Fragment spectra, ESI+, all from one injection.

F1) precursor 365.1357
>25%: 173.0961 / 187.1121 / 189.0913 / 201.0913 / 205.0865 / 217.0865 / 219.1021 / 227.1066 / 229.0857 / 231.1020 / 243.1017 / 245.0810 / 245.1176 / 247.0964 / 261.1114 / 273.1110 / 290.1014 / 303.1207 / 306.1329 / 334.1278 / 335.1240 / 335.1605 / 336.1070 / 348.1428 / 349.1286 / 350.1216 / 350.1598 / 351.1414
Likely calcium adduct ion: CaC11H28NO8Na+. Confidence 0.71. Observed at 4.8 min.

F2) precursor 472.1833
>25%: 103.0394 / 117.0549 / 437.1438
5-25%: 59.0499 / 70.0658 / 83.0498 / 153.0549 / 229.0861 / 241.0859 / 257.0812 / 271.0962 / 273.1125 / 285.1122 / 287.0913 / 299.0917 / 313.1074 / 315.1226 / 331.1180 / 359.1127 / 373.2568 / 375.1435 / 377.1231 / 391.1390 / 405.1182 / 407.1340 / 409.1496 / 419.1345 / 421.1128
Best ion formula, uncertain: C21H30NO11+. Confidence 0.81. Observed at 4.8 min.
Annotated peaks: m/z 437.1438 C21H25O10+; m/z 419.1345 C21H23O9+; m/z 409.1496 C20H25O9+; m/z 407.1340 C20H23O9+; m/z 405.1182 C20H21O9+; m/z 391.1390 C20H23O8+; m/z 377.1231 C19H21O8+; m/z 375.1435 C20H23O7+; m/z 359.1127 C19H19O7+; m/z 331.1180 C18H19O6+; m/z 315.1226 C18H19O5+; m/z 313.1074 C18H17O5+; m/z 273.1125 C16H17O4+; m/z 257.0812 C15H13O4+; m/z 241.0859 C15H13O3+; m/z 229.0861 C14H13O3+; m/z 153.0549 C8H9O3+; m/z 117.0549 C5H9O3+; m/z 103.0394 C4H7O3+; m/z 83.0498 C5H7O+; m/z 59.0499 C3H7O+

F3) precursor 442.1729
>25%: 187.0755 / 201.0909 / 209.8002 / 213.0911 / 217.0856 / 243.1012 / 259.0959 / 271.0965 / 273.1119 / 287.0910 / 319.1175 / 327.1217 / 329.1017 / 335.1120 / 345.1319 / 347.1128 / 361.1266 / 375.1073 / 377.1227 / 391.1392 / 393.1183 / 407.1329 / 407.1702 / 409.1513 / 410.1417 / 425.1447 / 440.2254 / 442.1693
Best ion formula, uncertain: C20H28NO10+. Confidence 0.57. Observed at 4.8 min.
Annotated peaks: m/z 442.1693 C20H28NO10+ precursor; m/z 425.1447 C20H25O10+; m/z 407.1329 C20H23O9+; m/z 393.1183 C19H21O9+; m/z 377.1227 C19H21O8+; m/z 375.1073 C19H19O8+; m/z 347.1128 C18H19O7+; m/z 345.1319 C19H21O6+; m/z 335.1120 C17H19O7+; m/z 329.1017 C18H17O6+; m/z 327.1217 C19H19O5+; m/z 319.1175 C17H19O6+; m/z 273.1119 C16H17O4+; m/z 259.0959 C15H15O4+; m/z 243.1012 C15H15O3+; m/z 217.0856 C13H13O3+; m/z 213.0911 C14H13O2+; m/z 201.0909 C13H13O2+; m/z 187.0755 C12H11O2+

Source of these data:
Listed for the study as a whole: Synechococcus, environmental samples
Instrument: Q Exactive HF-X
Preparation in this study: Solid-phase extracted (PPL) marine DOM samples; LC-MS/MS on Q Exactive HF-X, positive ionisation, MS2 acquisition.
Run details: method: positive mode, MS2, Q Exactive HF-X
Project: DOM Interlab-LCMS 2021 - lab 18
